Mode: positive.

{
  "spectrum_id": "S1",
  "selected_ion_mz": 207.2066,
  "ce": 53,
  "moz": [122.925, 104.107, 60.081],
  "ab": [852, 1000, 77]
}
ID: Best ion formula, uncertain: C10H27N2O2+. Confidence 0.56.
Annotated peaks: 104.107 = C5H14NO+; 60.081 = C3H10N+

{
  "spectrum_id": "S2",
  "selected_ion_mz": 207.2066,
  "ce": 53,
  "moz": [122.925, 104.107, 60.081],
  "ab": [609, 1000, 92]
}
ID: Best ion formula, uncertain: C10H27N2O2+. Confidence 0.56.
Annotated peaks: 104.107 = C5H14NO+; 60.081 = C3H10N+

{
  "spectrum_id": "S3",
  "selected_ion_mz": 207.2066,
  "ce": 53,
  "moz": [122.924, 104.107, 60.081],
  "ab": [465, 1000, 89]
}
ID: Best ion formula, uncertain: C10H27N2O2+. Confidence 0.56.
Annotated peaks: 104.107 = C5H14NO+; 60.081 = C3H10N+

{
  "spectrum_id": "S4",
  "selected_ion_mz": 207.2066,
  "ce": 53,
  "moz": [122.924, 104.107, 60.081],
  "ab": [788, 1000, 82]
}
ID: Best ion formula, uncertain: C10H27N2O2+. Confidence 0.56.
Annotated peaks: 104.107 = C5H14NO+; 60.081 = C3H10N+

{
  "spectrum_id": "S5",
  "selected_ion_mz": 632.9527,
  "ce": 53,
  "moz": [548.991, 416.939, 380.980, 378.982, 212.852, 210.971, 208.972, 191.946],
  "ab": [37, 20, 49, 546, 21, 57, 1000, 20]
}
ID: Reads as inorganic or metal-containing ion. Confidence 0.80.

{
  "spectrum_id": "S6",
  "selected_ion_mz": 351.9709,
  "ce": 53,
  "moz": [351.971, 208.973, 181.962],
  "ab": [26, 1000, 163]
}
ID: Reads as inorganic or metal-containing ion. Confidence 0.80.

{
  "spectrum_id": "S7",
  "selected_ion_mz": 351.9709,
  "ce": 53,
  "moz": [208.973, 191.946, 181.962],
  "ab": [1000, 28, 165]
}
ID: Reads as inorganic or metal-containing ion. Confidence 0.80.

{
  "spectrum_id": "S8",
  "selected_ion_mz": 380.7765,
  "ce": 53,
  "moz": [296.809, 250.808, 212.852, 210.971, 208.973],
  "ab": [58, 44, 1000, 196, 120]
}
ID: Reads as inorganic or metal-containing ion. Confidence 0.80.

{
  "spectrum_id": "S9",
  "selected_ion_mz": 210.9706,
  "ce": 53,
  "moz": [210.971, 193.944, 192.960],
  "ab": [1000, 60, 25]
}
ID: Reads as inorganic or metal-containing ion. A better scan would help confirm this. Confidence 0.78.

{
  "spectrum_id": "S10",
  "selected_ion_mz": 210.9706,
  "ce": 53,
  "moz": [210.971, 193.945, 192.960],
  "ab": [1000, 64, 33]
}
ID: Reads as inorganic or metal-containing ion. A better scan would help confirm this. Confidence 0.78.

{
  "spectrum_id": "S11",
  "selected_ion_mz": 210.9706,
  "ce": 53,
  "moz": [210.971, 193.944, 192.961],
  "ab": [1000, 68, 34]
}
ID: Reads as inorganic or metal-containing ion. A better scan would help confirm this. Confidence 0.78.

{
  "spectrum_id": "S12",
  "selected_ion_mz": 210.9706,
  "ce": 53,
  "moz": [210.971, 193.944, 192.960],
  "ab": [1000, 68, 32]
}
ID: Reads as inorganic or metal-containing ion. A better scan would help confirm this. Confidence 0.78.

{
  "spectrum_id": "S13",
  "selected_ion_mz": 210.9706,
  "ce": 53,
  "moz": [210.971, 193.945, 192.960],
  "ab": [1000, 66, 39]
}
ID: Reads as inorganic or metal-containing ion. A better scan would help confirm this. Confidence 0.78.

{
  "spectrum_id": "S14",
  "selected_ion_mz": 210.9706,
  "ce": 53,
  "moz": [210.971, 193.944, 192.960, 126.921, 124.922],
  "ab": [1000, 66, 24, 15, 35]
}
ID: Reads as inorganic or metal-containing ion. Confidence 0.80.

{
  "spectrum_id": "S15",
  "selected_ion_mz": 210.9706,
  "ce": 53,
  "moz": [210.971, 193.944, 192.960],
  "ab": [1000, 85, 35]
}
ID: Reads as inorganic or metal-containing ion. A better scan would help confirm this. Confidence 0.78.

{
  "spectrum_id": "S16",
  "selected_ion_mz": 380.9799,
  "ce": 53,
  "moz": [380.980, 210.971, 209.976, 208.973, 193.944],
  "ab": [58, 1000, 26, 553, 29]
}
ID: Reads as inorganic or metal-containing ion. Confidence 0.80.
